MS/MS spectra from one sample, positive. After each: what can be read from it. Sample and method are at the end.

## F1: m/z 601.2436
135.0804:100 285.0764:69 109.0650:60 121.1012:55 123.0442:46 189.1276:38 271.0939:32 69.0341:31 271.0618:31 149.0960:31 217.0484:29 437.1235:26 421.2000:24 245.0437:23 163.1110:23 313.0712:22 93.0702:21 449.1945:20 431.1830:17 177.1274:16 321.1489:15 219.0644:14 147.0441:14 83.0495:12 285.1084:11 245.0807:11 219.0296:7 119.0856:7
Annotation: By mass alone: 123.0442 C7H7O2+, 119.0856 C9H11+, 109.0650 C7H9O+, 93.0702 C7H9+, 83.0495 C5H7O+, 69.0341 C4H5O+. Eluted at 4.0 min.

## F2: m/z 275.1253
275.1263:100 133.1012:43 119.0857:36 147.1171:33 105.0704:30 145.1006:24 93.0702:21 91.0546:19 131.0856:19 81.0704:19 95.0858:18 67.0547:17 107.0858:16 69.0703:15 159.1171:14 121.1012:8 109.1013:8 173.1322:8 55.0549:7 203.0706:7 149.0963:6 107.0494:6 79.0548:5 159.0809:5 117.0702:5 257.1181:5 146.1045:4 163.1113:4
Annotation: By mass alone: 173.1322 C13H17+, 159.1171 C12H15+, 149.0963 C10H13O+, 147.1171 C11H15+, 133.1012 C10H13+, 131.0856 C10H11+, 119.0857 C9H11+, 117.0702 C9H9+, 109.1013 C8H13+, 107.0858 C8H11+, 107.0494 C7H7O+, 105.0704 C8H9+, 95.0858 C7H11+, 93.0702 C7H9+, 91.0546 C7H7+, 81.0704 C6H9+, 79.0548 C6H7+, 69.0703 C5H9+, 67.0547 C5H7+, 55.0549 C4H7+. Commonly read as 91.0546 (benzyl or tropylium), though other structures fit. Eluted at 4.0 min.

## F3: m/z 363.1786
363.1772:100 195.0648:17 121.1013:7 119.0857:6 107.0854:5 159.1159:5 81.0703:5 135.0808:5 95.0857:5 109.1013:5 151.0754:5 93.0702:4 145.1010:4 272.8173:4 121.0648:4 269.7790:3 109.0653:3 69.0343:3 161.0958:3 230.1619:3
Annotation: By mass alone: 145.1010 C11H13+, 135.0808 C9H11O+, 121.0648 C8H9O+, 119.0857 C9H11+, 109.1013 C8H13+, 109.0653 C7H9O+, 107.0854 C8H11+, 95.0857 C7H11+, 93.0702 C7H9+, 81.0703 C6H9+. Eluted at 4.1 min.

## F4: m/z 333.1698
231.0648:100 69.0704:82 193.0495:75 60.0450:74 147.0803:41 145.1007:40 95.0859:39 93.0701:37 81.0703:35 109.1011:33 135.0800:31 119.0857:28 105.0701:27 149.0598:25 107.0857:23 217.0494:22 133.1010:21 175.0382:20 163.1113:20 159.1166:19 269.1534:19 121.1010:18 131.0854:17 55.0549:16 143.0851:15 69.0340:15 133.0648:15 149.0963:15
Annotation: By mass alone: 159.1166 C12H15+, 149.0963 C10H13O+, 133.1010 C10H13+, 131.0854 C10H11+, 119.0857 C9H11+, 109.1011 C8H13+, 107.0857 C8H11+, 105.0701 C8H9+, 95.0859 C7H11+, 93.0701 C7H9+, 81.0703 C6H9+, 69.0704 C5H9+, 69.0340 C4H5O+, 60.0450 C2H6NO+, 55.0549 C4H7+. Eluted at 3.8 min.

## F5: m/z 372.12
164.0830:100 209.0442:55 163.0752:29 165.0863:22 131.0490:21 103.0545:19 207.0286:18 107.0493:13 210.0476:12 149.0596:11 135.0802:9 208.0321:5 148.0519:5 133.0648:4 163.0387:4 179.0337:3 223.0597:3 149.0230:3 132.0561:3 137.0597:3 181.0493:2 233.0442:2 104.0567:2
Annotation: By mass alone: 107.0493 C7H7O+, 103.0545 C8H7+. Eluted at 3.7 min.

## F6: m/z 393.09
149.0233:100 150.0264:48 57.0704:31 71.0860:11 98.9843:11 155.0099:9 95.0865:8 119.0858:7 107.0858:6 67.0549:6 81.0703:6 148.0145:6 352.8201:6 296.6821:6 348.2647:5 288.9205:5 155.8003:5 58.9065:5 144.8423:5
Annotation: By mass alone: 119.0858 C9H11+, 107.0858 C8H11+, 81.0703 C6H9+, 71.0860 C5H11+, 67.0549 C5H7+, 57.0704 C4H9+. Eluted at 3.7 min.

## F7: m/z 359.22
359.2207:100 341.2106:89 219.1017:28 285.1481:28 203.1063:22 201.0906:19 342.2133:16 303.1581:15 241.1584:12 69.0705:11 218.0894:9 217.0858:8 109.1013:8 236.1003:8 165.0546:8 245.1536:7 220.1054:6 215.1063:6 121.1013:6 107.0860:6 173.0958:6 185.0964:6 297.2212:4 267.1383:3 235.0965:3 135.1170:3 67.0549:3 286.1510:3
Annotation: By mass alone: 109.1013 C8H13+, 107.0860 C8H11+, 69.0705 C5H9+. Eluted at 4.1 min.

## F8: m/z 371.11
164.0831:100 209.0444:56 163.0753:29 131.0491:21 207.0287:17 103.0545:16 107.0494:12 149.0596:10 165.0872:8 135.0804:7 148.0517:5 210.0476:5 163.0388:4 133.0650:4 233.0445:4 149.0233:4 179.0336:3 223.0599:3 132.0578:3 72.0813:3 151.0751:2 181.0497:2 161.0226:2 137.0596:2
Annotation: By mass alone: 135.0804 C9H11O+, 107.0494 C7H7O+, 103.0545 C8H7+. Eluted at 3.7 min.

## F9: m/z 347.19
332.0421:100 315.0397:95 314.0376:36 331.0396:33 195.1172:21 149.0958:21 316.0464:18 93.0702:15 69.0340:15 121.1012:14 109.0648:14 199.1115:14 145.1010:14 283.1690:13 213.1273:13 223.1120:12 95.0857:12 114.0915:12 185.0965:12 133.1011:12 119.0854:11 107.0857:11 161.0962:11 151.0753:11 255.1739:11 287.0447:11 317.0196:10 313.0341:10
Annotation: By mass alone: 145.1010 C11H13+, 133.1011 C10H13+, 119.0854 C9H11+, 114.0915 C6H12NO+, 109.0648 C7H9O+, 107.0857 C8H11+, 95.0857 C7H11+, 93.0702 C7H9+, 69.0340 C4H5O+. Eluted at 3.7 min.

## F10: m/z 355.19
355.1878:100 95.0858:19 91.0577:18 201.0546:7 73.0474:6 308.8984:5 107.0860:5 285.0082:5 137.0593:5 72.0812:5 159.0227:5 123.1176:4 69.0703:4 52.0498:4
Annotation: By mass alone: 123.1176 C9H15+, 107.0860 C8H11+, 95.0858 C7H11+, 72.0812 C4H10N+, 69.0703 C5H9+. Eluted at 3.9 min.

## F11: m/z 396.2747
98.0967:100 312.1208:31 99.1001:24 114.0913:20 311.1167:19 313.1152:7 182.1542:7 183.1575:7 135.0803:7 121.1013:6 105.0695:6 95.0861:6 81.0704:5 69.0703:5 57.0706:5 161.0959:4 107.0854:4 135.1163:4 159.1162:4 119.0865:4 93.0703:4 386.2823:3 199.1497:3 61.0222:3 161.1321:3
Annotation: By mass alone: 114.0913 C6H12NO+, 105.0695 C8H9+, 98.0967 C6H12N+, 95.0861 C7H11+, 81.0704 C6H9+. Eluted at 4.0 min.

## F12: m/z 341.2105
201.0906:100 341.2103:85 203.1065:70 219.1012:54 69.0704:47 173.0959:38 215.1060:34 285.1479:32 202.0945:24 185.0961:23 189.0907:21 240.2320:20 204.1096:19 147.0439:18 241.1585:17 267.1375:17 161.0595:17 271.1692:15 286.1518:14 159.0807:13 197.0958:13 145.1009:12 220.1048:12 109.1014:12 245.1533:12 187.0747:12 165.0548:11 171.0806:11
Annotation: By mass alone: 145.1009 C11H13+, 109.1014 C8H13+, 69.0704 C5H9+. Eluted at 4.1 min.

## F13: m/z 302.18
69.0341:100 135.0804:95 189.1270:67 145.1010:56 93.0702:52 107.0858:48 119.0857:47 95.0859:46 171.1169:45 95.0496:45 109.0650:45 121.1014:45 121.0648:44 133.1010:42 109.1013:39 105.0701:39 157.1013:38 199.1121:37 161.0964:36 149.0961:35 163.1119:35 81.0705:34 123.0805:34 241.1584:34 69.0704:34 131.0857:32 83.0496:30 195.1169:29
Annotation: By mass alone: 123.0805 C8H11O+, 109.1013 C8H13+, 109.0650 C7H9O+, 107.0858 C8H11+, 95.0859 C7H11+, 95.0496 C6H7O+, 93.0702 C7H9+, 83.0496 C5H7O+, 81.0705 C6H9+, 69.0704 C5H9+, 69.0341 C4H5O+. Eluted at 4.0 min.

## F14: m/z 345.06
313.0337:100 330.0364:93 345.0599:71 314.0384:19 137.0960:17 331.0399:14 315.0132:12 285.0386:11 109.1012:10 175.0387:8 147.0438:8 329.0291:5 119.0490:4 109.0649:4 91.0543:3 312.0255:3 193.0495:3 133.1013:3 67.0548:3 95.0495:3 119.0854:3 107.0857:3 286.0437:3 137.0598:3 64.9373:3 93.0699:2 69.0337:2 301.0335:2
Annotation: By mass alone: 109.1012 C8H13+. Eluted at 3.8 min.

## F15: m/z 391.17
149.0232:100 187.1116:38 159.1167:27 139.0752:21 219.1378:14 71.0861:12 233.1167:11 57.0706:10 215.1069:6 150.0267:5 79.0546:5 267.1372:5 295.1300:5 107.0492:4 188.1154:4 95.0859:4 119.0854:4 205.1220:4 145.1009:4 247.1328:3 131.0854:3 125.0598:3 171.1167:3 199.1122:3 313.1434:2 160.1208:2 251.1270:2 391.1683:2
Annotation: By mass alone: 159.1167 C12H15+, 71.0861 C5H11+, 57.0706 C4H9+. Eluted at 3.9 min.

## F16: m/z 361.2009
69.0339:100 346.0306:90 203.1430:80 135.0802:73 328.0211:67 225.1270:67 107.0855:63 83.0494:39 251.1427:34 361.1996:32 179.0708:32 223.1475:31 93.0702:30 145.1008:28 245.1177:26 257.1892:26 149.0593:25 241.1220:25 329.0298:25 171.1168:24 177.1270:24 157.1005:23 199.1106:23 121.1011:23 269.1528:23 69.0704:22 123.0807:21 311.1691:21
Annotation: By mass alone: 171.1168 C13H15+, 145.1008 C11H13+, 123.0807 C8H11O+, 107.0855 C8H11+, 93.0702 C7H9+, 83.0494 C5H7O+, 69.0704 C5H9+, 69.0339 C4H5O+. Eluted at 3.7 min.

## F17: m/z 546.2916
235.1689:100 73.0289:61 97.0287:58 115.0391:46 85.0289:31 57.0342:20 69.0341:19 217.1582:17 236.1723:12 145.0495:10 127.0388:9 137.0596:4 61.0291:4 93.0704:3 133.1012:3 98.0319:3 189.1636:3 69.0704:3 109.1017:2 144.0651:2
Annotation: By mass alone: 115.0391 C5H7O3+, 97.0287 C5H5O2+, 85.0289 C4H5O2+, 73.0289 C3H5O2+, 69.0341 C4H5O+, 57.0342 C3H5O+. Eluted at 4.0 min.

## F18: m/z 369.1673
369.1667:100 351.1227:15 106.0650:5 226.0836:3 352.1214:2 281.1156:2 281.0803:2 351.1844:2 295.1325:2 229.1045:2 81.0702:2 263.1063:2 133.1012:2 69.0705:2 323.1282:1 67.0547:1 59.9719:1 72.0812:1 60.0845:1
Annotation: By mass alone: 133.1012 C10H13+, 106.0650 C7H8N+, 81.0702 C6H9+, 72.0812 C4H10N+, 69.0705 C5H9+, 67.0547 C5H7+. Eluted at 4.1 min.

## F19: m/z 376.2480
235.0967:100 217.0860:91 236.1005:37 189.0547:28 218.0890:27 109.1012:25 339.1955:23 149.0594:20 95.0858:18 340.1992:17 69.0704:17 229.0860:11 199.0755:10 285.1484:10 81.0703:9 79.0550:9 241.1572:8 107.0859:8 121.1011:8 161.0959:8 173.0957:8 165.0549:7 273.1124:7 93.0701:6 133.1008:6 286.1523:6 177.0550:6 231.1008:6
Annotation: By mass alone: 133.1008 C10H13+, 109.1012 C8H13+, 107.0859 C8H11+, 95.0858 C7H11+, 93.0701 C7H9+, 81.0703 C6H9+, 79.0550 C6H7+, 69.0704 C5H9+. Eluted at 4.0 min.

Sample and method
Organism: Euphorbiaceae
Instrument: Q-Exactive Plus
Preparation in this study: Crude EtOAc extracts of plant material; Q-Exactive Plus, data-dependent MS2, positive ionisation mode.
Setting: New Caledonia
Extract: ethyl acetate
Material: plant crude extract
Method: Q-Exactive Plus, ddMS2, positive mode
Project: New Caledonian Euphorbiaceae part1
MassIVE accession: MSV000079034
